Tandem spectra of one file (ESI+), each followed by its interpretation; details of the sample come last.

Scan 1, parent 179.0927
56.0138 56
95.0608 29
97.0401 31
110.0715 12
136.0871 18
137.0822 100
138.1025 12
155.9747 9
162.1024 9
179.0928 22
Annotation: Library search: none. No confident formula. Small ions: 137.0822 C6H9N4+, 136.0871 C7H10N3+, 110.0715 C5H8N3+, 97.0401 C4H5N2O+, 95.0608 C5H7N2+. RT 10.8 min.

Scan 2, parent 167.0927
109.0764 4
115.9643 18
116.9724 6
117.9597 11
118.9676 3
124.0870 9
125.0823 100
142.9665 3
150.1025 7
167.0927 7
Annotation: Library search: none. No confident formula. Small ions: 125.0823 C5H9N4+, 124.0870 C6H10N3+. RT 10.8 min.

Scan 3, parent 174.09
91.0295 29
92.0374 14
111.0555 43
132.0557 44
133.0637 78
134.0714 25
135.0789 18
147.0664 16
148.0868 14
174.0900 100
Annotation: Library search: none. No confident formula. Small ions: 147.0664 C7H7N4+, 134.0714 C7H8N3+, 132.0557 C7H6N3+. RT 10.8 min.

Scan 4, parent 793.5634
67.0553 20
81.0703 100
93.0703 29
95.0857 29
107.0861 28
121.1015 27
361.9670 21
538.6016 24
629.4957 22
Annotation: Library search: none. No confident formula. Small ions: 107.0861 C8H11+, 95.0857 C7H11+, 93.0703 C7H9+, 81.0703 C6H9+. RT 10.9 min.

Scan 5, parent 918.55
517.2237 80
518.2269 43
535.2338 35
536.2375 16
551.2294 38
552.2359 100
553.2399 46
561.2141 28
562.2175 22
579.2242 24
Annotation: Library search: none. No confident formula. RT 10.8 min.

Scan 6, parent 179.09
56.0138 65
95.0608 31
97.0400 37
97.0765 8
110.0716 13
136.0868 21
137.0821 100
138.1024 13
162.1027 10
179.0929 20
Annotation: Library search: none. No confident formula. Small ions: 137.0821 C6H9N4+, 110.0716 C5H8N3+, 97.0765 C5H9N2+, 97.0400 C4H5N2O+, 95.0608 C5H7N2+. RT 10.9 min.

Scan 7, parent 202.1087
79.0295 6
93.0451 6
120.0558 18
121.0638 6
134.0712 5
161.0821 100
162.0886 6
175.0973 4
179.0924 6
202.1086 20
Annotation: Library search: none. No confident formula. Small ions: 161.0821 C8H9N4+, 134.0712 C7H8N3+, 120.0558 C6H6N3+, 93.0451 C5H5N2+, 79.0295 C4H3N2+. RT 10.8 min.

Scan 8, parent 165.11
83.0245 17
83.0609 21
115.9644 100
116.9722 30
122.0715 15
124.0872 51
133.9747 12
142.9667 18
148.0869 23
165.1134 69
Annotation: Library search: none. No confident formula. Small ions: 83.0609 C4H7N2+. RT 10.8 min.

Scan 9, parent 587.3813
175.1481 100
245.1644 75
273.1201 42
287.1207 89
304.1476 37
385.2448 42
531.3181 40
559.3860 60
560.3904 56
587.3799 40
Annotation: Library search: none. No confident formula. RT 10.8 min.

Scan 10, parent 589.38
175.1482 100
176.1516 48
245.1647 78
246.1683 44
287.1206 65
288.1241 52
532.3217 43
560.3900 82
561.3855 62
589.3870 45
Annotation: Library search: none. No confident formula. RT 10.8 min.

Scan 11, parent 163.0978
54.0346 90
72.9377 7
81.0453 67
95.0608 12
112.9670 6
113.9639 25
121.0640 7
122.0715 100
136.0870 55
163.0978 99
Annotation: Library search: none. No confident formula. Small ions: 136.0870 C7H10N3+, 122.0715 C6H8N3+, 95.0608 C5H7N2+, 81.0453 C4H5N2+. RT 10.9 min.

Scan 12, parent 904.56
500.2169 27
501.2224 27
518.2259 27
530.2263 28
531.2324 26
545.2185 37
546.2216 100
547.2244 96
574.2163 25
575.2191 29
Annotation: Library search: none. No confident formula. RT 10.9 min.

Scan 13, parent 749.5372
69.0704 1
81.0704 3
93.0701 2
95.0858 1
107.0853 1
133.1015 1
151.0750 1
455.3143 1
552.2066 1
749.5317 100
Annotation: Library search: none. No confident formula. Small ions: 133.1015 C10H13+, 107.0853 C8H11+, 95.0858 C7H11+, 93.0701 C7H9+, 81.0704 C6H9+, 69.0704 C5H9+. RT 10.9 min.

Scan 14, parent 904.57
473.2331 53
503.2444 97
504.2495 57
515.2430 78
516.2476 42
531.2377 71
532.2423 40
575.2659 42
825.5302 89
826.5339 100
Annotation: Ion formula probably C55H75N4O7+. What was isolated is the M+1 isotope of that ion. RT 10.8 min.

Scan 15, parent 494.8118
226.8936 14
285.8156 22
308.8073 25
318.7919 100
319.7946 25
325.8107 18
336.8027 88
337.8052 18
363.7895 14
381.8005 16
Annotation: Reads as inorganic or metal-containing ion. RT 10.9 min.

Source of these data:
Organism or sample type: Euphorbiaceae
Instrument: Q-Exactive Plus
Study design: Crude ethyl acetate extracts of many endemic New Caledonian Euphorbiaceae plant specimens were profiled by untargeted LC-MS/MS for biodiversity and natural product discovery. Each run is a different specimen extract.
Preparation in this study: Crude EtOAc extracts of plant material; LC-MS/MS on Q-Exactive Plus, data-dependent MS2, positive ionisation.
Method: Q-Exactive Plus, ddMS2, positive mode
Setting: New Caledonia
Extract: ethyl acetate
Material: plant crude extract
Dataset: New Caledonian Euphorbiaceae part2
Accession: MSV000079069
